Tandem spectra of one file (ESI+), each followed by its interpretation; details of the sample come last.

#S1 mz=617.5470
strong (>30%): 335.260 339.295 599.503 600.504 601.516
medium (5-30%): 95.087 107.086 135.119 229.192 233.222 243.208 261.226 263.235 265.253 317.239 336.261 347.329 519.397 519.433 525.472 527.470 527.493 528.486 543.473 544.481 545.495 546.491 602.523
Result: By mass alone: 107.086 C8H11+. Retention 423 s.

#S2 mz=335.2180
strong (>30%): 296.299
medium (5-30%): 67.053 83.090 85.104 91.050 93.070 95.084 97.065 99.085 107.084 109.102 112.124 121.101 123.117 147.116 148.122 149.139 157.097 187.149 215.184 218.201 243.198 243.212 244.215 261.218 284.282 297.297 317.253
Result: Losses from the precursor: C2H2O3 to 261.218. By mass alone: 157.097 C7H13N2O2+, 123.117 C9H15+, 121.101 C9H13+, 109.102 C8H13+, 97.065 C6H9O+, 93.070 C7H9+. Retention 433 s.

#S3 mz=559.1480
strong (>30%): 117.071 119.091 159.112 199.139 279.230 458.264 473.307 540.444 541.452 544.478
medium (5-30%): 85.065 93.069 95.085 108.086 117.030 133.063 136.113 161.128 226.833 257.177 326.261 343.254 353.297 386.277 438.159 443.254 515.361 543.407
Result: By mass alone: 95.085 C7H11+, 93.069 C7H9+, 85.065 C5H9O+. Retention 427 s.

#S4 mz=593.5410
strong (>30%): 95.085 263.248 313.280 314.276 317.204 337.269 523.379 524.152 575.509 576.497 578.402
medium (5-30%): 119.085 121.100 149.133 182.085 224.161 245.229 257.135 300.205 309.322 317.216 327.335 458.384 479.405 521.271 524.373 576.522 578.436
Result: By mass alone: 149.133 C11H17+, 119.085 C9H11+, 95.085 C7H11+. Retention 395 s.

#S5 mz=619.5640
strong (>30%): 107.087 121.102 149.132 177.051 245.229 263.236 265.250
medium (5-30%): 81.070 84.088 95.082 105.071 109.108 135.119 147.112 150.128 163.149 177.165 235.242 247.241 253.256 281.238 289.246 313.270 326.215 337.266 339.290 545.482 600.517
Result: By mass alone: 163.149 C12H19+, 150.128 C10H16N+, 81.070 C6H9+. Retention 397 s.

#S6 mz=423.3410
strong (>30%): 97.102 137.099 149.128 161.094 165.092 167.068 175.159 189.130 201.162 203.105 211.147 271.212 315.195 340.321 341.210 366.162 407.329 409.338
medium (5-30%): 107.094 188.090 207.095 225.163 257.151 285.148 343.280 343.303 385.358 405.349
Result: By mass alone: 97.102 C7H13+. Retention 401 s.

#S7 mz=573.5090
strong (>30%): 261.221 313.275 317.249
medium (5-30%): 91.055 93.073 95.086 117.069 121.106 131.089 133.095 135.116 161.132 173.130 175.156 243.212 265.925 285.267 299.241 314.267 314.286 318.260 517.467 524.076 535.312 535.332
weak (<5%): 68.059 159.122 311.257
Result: By mass alone: 161.132 C12H17+, 95.086 C7H11+. Retention 412 s.

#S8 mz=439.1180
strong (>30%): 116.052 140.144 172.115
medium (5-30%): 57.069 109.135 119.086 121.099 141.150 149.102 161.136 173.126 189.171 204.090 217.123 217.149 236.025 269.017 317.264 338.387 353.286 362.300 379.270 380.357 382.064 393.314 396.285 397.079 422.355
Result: By mass alone: 140.144 C9H18N+, 119.086 C9H11+. Retention 431 s.

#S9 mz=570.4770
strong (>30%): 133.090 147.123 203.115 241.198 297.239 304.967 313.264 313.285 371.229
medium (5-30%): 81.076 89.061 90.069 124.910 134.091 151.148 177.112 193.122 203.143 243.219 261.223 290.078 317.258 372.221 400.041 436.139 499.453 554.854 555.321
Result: By mass alone: 151.148 C11H19+. Retention 408 s.

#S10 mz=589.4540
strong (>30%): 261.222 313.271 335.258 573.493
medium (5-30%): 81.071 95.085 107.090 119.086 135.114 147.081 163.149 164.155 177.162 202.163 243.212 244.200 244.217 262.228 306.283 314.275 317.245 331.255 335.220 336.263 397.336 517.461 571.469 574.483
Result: By mass alone: 163.149 C12H19+, 119.086 C9H11+. Retention 429 s.

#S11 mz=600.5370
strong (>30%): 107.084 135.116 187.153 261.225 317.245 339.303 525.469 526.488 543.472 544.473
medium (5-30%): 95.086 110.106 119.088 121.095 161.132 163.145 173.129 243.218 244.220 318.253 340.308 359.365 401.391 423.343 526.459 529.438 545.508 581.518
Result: By mass alone: 173.129 C8H17N2O2+, 95.086 C7H11+. Retention 429 s.

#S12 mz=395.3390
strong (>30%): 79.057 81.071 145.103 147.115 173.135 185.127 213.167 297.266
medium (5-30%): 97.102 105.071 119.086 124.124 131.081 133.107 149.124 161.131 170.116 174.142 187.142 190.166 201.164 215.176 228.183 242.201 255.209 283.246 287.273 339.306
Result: By mass alone: 131.081 C5H11N2O2+, 119.086 C9H11+. Retention 404 s.

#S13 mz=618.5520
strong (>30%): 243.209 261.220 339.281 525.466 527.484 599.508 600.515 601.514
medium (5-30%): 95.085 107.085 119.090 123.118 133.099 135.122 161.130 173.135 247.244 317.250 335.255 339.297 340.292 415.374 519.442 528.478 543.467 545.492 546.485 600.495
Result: By mass alone: 107.085 C8H11+, 95.085 C7H11+. Retention 423 s.

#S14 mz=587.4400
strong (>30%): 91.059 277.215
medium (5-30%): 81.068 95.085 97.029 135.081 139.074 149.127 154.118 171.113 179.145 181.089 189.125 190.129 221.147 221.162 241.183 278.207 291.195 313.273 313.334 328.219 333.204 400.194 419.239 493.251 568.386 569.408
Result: By mass alone: 171.113 C8H15N2O2+, 135.081 C9H11O+, 97.029 C5H5O2+, 95.085 C7H11+. Retention 444 s.

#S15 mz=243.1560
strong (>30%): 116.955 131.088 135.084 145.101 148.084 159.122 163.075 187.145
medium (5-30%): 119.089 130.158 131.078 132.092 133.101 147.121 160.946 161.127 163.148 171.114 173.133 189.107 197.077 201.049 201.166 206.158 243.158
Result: No confident match or formula. Retention 432 s.

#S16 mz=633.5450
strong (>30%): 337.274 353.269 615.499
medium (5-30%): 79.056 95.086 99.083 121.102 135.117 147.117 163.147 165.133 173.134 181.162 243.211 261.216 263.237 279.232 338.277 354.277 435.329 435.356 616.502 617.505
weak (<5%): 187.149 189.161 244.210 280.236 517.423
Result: By mass alone: 147.117 C11H15+, 135.117 C10H15+, 121.102 C9H13+, 95.086 C7H11+. Retention 443 s.

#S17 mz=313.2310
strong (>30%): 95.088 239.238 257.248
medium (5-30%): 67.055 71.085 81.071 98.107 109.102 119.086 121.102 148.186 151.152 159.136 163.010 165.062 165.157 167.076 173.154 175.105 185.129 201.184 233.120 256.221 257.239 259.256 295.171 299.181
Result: By mass alone: 109.102 C8H13+, 81.071 C6H9+, 67.055 C5H7+. Retention 399 s.

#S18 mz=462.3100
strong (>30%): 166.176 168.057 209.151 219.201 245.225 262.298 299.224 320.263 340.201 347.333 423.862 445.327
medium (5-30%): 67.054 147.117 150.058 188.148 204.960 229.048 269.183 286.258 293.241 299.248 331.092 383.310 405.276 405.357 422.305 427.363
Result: By mass alone: 147.117 C11H15+, 67.054 C5H7+. Retention 440 s.

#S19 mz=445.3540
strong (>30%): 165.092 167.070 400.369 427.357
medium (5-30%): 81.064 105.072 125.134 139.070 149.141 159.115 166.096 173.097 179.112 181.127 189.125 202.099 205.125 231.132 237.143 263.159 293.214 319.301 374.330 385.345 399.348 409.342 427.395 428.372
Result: Losses from the precursor: CH2O2 to 399.348. By mass alone: 165.092 C10H13O2+, 149.141 C5H17N4O+. Retention 403 s.

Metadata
Sample origin: Lecanicillium psalliotae
Acquired on: Xevo TQ MS
Study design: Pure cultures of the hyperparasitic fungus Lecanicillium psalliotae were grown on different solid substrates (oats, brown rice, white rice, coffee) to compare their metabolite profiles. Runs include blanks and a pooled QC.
Strain: H35
Medium: brown rice
Data set: L psaliote H35 pure compared on three substrates
